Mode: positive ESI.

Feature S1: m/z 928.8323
629.595 <100>
911.898 <89>
601.592 <49> "C41H77O2+"
631.602 <40> "C42H79O3+"
603.576 <28>
893.852 <10>
627.660 <9>
911.092 <7>
655.631 <7>
606.622 <6> "C40H80NO2+"
What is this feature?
Ion formula probably C59H110NO6+. This scan alone may not settle the call. It comes off at 1695 s.

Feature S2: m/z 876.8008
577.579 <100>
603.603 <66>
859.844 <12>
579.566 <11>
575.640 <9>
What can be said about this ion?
Composition C55H106NO6+; not identified further. Class: Glycerolipids. This scan alone may not settle the call. It comes off at 1697 s.

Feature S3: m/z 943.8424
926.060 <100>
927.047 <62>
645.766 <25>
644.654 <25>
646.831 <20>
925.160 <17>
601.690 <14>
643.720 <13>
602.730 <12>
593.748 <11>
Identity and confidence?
Ion formula probably C59H111N2O6+. Another ion of the same compound would help confirm this. It comes off at 1696 s.

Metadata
Organism: Homo sapiens
Instrument: LTQ Velos ETD
Sample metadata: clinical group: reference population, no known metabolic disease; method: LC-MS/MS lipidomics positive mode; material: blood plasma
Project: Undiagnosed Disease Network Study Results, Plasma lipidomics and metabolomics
